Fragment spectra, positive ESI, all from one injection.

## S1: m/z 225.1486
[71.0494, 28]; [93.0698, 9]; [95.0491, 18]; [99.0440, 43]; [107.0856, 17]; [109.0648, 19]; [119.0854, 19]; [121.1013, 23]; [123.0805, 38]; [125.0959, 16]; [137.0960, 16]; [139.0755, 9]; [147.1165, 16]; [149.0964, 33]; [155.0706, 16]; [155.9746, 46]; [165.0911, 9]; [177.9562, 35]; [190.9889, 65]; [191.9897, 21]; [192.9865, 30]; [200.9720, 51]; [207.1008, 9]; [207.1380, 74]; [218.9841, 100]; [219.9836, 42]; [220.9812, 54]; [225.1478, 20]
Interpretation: Composition C13H21O3+; not identified further. This scan alone may not settle the call. Eluted at 0.2 min.

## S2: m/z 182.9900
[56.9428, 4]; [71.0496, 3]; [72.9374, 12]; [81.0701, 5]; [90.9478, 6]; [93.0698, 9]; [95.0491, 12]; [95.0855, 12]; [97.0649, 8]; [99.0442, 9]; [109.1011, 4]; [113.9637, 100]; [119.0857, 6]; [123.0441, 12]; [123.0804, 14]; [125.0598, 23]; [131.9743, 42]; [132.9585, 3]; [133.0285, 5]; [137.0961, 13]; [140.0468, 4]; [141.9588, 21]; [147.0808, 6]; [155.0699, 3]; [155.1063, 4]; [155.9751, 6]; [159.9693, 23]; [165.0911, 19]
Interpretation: Reads as inorganic or metal-containing ion. This scan alone may not settle the call. Estimated probability 0.78. Eluted at 0.1 min.

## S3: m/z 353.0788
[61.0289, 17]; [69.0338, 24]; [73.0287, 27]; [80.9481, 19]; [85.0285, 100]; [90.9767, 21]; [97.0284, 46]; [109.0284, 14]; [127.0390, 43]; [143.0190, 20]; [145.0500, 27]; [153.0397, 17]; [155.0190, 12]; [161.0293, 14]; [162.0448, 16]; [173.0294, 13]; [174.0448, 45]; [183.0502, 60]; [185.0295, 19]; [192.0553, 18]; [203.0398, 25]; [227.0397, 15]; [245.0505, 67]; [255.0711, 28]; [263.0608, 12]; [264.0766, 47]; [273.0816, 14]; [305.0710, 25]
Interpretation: Ion formula probably C18H18KO5+. Another ion of the same compound would help confirm this. Eluted at 0.2 min.

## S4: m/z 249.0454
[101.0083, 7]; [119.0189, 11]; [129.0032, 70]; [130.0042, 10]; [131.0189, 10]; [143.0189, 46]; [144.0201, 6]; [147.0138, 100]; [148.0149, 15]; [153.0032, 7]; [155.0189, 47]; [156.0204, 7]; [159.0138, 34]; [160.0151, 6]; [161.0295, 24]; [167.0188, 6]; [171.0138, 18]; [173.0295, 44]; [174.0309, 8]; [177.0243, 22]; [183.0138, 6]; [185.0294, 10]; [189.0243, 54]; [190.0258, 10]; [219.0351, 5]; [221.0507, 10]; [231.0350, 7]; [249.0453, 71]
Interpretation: Precursor loses C2H4O2 to 189.0243. Tentative formulas, best first: C12H7F2N2O2+ 0.59. If right, neutral C12H6F2N2O2, [M+H]+. Assuming C12H7F2N2O2+: peaks explained: 231.0350 C12H5F2N2O+, 221.0507 C11H7F2N2O+, 219.0351 C11H5F2N2O+, 177.0243 C9H3F2N2+. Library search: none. Eluted at 0.2 min.

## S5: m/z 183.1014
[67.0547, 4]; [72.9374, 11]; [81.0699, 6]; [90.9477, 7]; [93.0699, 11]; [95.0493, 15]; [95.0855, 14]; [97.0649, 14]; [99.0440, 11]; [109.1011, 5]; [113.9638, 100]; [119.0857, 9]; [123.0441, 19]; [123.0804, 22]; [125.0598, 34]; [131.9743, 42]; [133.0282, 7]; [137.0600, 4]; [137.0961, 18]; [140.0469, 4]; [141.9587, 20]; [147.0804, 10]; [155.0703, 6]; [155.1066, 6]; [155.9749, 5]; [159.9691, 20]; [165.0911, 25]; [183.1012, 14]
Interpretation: Likely formula C10H14O3 ([M+H]+, ion C10H15O3+). Eluted at 0.1 min.

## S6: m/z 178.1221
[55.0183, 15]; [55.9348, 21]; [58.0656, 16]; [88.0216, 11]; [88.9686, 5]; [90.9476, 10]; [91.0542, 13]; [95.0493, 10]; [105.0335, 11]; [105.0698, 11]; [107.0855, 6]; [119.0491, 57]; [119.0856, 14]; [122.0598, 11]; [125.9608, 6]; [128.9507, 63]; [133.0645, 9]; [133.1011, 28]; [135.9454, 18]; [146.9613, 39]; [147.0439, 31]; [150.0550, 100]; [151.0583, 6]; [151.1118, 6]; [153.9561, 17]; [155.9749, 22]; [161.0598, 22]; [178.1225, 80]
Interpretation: Likely formula C11H15NO ([M+H]+, ion C11H16NO+). Much of the strong signal is not assigned to this ion. Eluted at 0.2 min.

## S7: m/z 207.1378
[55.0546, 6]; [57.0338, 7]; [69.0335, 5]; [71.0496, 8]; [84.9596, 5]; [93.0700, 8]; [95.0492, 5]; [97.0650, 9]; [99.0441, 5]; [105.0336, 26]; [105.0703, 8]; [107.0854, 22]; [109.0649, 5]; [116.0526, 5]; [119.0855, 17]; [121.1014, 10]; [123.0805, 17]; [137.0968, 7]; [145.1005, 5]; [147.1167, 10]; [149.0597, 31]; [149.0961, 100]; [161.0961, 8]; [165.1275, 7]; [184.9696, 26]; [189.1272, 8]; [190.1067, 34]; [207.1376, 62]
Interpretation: Likely formula C13H18O2 ([M+H]+, ion C13H19O2+). Estimated probability 0.86. Eluted at 0.2 min.
Peaks: 55.0546 = C4H7+ loss of C9H12O2 | 57.0338 = C3H5O+ loss of C10H14O | 69.0335 = C4H5O+ loss of C9H14O | 71.0496 = C4H7O+ loss of C9H12O | 93.0700 = C7H9+ loss of C6H10O2 | 95.0492 = C6H7O+ loss of C7H12O | 97.0650 = C6H9O+ loss of C7H10O | 99.0441 = C5H7O2+ loss of C8H12 | 105.0336 = C7H5O+ loss of C6H14O | 105.0703 = C8H9+ loss of C5H10O2 | 107.0854 = C8H11+ loss of C5H8O2 | 109.0649 = C7H9O+ loss of C6H10O | 119.0855 = C9H11+ loss of C4H8O2 | 137.0968 = C9H13O+ loss of C4H6O | 145.1005 = C11H13+ loss of C2H6O2 | 147.1167 = C11H15+ loss of C2H4O2 | 149.0597 = C9H9O2+ loss of C4H10 | 161.0961 = C11H13O+ loss of C2H6O | 165.1275 = C11H17O+ loss of C2H2O | 189.1272 = C13H17O+ loss of H2O | 207.1376 = precursor

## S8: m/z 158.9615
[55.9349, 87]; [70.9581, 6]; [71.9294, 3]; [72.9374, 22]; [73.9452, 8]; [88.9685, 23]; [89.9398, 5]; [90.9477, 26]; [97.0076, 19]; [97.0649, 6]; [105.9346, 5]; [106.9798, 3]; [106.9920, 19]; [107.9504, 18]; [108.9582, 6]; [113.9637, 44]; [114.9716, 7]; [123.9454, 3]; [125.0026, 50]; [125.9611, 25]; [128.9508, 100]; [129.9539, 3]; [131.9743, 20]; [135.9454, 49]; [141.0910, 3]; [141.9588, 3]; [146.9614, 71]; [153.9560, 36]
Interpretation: Reads as inorganic or metal-containing ion. Estimated probability 0.80. Eluted at 0.1 min.

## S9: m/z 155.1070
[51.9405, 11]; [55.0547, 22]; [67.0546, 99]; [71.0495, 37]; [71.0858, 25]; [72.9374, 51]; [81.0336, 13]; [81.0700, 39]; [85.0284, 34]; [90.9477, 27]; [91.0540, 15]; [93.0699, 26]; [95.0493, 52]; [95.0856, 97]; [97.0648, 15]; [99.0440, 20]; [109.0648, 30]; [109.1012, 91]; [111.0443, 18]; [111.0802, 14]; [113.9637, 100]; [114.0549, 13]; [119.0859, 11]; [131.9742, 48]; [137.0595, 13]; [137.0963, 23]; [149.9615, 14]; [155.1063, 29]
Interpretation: Composition C9H15O2+; not identified further. Estimated probability 1.00. Eluted at 0.2 min.
Peaks: 55.0547 = C4H7+ loss of C5H8O2 | 67.0546 = C5H7+ loss of C4H8O2 | 71.0495 = C4H7O+ loss of C5H8O | 71.0858 = C5H11+ loss of C4H4O2 | 81.0336 = C5H5O+ loss of C4H10O | 81.0700 = C6H9+ loss of C3H6O2 | 85.0284 = C4H5O2+ loss of C5H10 | 91.0540 = C7H7+ loss of C2H8O2 | 93.0699 = C7H9+ loss of C2H6O2 | 95.0493 = C6H7O+ loss of C3H8O | 95.0856 = C7H11+ loss of C2H4O2 | 97.0648 = C6H9O+ loss of C3H6O | 99.0440 = C5H7O2+ loss of C4H8 | 109.0648 = C7H9O+ loss of C2H6O | 109.1012 = C8H13+ loss of CH2O2 | 111.0443 = C6H7O2+ loss of C3H8 | 111.0802 = C7H11O+ loss of C2H4O | 119.0859 = C9H11+ loss of 2 H2O | 137.0963 = C9H13O+ loss of H2O | 155.1063 = precursor
Chance of each structure: 5-pentyl-3H-furan-2-one, CCCCCC1=CCC(=O)O1 as [M+H]+: 5% | 4-oxononanoic acid, CCCCCC(=O)CCC(=O)O as [M+H-H2O]+: 5% | none of these: 90%

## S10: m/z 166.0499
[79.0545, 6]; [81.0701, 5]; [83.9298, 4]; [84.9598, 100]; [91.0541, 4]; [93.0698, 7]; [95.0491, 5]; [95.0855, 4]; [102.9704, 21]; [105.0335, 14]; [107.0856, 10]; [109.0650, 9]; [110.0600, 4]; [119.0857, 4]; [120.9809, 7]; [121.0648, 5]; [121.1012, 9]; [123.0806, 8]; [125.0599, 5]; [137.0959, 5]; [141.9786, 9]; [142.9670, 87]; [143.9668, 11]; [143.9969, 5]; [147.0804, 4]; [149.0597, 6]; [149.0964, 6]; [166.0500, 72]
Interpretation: Ion formula probably C8H8NO3+. This scan alone may not settle the call. Much of the strong signal is not assigned to this ion. Eluted at 0.1 min.

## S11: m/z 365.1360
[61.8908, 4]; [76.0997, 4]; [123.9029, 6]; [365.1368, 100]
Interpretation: Composition C20H22NaO5+; not identified further. Another ion of the same compound would help confirm this. Eluted at 0.1 min.

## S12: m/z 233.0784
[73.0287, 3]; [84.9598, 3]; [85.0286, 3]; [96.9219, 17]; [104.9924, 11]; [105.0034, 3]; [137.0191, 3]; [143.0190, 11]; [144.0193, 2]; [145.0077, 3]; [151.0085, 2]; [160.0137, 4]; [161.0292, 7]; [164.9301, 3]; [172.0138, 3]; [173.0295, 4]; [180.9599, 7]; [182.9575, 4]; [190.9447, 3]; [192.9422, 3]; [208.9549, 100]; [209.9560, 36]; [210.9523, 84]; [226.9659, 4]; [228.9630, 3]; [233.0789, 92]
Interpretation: Composition C11H14NaO4+; not identified further. Another ion of the same compound would help confirm this. Much of the strong signal is not assigned to this ion. Eluted at 0.2 min.

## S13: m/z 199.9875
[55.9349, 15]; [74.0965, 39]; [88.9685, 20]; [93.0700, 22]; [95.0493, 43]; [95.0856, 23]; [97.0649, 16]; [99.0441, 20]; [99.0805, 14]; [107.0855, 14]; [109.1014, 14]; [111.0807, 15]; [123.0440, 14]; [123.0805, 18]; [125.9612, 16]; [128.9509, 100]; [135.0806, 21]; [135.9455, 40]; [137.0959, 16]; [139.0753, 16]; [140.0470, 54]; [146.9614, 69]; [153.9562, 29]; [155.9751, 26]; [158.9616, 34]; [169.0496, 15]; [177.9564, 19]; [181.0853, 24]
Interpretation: Probably not a sample metabolite as such: iron adduct ion, FeC5H8N2O3+. Estimated probability 0.95. Eluted at 0.1 min.

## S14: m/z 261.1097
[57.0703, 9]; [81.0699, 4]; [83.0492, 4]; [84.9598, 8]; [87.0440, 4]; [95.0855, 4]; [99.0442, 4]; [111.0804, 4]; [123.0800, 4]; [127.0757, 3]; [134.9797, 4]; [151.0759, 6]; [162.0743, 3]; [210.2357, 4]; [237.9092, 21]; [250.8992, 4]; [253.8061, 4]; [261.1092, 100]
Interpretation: Likely formula C13H18O4 ([M+Na]+, ion C13H18NaO4+). Class: Benzene and substituted derivatives. Another ion of the same compound would help confirm this. Estimated probability 0.79. Eluted at 0.1 min.
Peaks: 57.0703 = C4H9+ | 81.0699 = C6H9+ loss of C7H9NaO4 | 83.0492 = C5H7O+ loss of C8H11NaO3 | 87.0440 = C4H7O2+ loss of C9H11NaO2 | 95.0855 = C7H11+ loss of C6H7NaO4 | 99.0442 = C5H7O2+ loss of C8H11NaO2 | 111.0804 = C7H11O+ loss of C6H7NaO3 | 127.0757 = C7H11O2+ loss of C6H7NaO2 | 151.0759 = C9H11O2+ loss of C4H7NaO2 | 261.1092 = precursor

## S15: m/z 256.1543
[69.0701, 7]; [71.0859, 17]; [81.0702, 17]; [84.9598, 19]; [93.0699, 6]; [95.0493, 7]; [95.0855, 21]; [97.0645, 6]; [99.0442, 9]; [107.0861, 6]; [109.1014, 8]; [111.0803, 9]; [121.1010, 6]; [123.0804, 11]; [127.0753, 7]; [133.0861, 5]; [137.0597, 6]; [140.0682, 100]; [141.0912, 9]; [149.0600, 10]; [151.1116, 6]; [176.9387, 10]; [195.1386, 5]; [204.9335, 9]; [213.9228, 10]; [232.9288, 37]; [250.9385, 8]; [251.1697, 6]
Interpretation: Composition C13H22NO4+; not identified further. Another ion of the same compound would help confirm this. Much of the strong signal is not assigned to this ion. Eluted at 0.1 min.

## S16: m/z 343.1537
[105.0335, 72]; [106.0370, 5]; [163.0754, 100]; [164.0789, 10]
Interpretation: [M+H]+ of C20H22O5; best candidate, uncertain: Di(propylene glycol) dibenzoate, CC(COCC(C)OC(=O)c1ccccc1)OC(=O)c1ccccc1. Class: Benzene and substituted derivatives. Estimated probability 0.61. Eluted at 0.2 min.
Peaks: 105.0335 = C7H5O+ | 163.0754 = C10H11O2+ loss of C10H12O3
Chance of each structure for C20H22O5 [M+H]+: Di(propylene glycol) dibenzoate, CC(COCC(C)OC(=O)c1ccccc1)OC(=O)c1ccccc1: 61% | 2-(2-benzoyloxypropoxy)propyl benzoate, CC(COC(=O)c1ccccc1)OCC(C)OC(=O)c1ccccc1: 11% | 3-(3-benzoyloxypropoxy)propyl benzoate, O=C(OCCCOCCCOC(=O)c1ccccc1)c1ccccc1: 10% | 2-(1-benzoyloxypropan-2-yloxy)propyl benzoate, CC(COC(=O)c1ccccc1)OC(C)COC(=O)c1ccccc1: 9% | none of these: 9%

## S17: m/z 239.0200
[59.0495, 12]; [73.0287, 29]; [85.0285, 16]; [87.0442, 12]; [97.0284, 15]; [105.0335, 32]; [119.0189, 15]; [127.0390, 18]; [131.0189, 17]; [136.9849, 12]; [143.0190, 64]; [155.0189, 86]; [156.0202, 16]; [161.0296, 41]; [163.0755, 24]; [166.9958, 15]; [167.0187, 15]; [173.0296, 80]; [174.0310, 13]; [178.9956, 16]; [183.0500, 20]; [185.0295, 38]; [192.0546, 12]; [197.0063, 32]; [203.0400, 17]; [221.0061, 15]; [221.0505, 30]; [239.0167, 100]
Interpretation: Probably not a sample metabolite as such: calcium adduct ion, CaC13H11S+. Estimated probability 0.69. Eluted at 0.3 min.

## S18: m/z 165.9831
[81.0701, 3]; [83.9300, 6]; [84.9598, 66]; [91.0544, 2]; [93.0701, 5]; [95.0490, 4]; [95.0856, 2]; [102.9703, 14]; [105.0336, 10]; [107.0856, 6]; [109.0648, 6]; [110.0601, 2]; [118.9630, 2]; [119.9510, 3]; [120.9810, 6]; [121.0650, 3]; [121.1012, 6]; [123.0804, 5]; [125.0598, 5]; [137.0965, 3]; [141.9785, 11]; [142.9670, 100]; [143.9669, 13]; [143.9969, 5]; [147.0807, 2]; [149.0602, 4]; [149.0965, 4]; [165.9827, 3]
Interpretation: Reads as inorganic or metal-containing ion. This scan alone may not settle the call. Estimated probability 0.78. Eluted at 0.1 min.

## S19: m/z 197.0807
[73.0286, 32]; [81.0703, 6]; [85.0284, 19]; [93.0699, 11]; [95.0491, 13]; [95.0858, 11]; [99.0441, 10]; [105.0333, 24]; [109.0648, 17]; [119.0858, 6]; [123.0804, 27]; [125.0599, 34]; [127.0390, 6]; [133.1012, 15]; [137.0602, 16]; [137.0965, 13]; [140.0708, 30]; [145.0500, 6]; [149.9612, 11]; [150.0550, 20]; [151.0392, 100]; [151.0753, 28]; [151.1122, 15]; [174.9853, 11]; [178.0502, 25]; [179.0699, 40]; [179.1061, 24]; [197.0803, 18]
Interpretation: Likely formula C10H12O4 ([M+H]+, ion C10H13O4+). Estimated probability 0.84. Eluted at 0.1 min.
Peaks: 73.0286 = C3H5O2+ loss of C7H8O2 | 81.0703 = C6H9+ loss of C4H4O4 | 85.0284 = C4H5O2+ loss of C6H8O2 | 93.0699 = C7H9+ loss of C3H4O4 | 95.0491 = C6H7O+ loss of C4H6O3 | 95.0858 = C7H11+ loss of C3H2O4 | 99.0441 = C5H7O2+ loss of C5H6O2 | 105.0333 = C7H5O+ loss of C3H8O3 | 109.0648 = C7H9O+ loss of C3H4O3 | 119.0858 = C9H11+ loss of CH2O4 | 125.0599 = C7H9O2+ loss of C3H4O2 | 127.0390 = C6H7O3+ loss of C4H6O | 137.0602 = C8H9O2+ loss of C2H4O2 | 145.0500 = C6H9O4+ loss of C4H4 | 151.0392 = C8H7O3+ loss of C2H6O | 151.0753 = C9H11O2+ loss of CH2O2 | 179.0699 = C10H11O3+ loss of H2O | 197.0803 = precursor

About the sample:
Organism or sample type: Homo sapiens
Instrument: Q Exactive
Time: day 3
Extract: ethanol-water (9:1)
Method: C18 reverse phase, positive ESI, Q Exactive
Material: oral cavity swab
Accession: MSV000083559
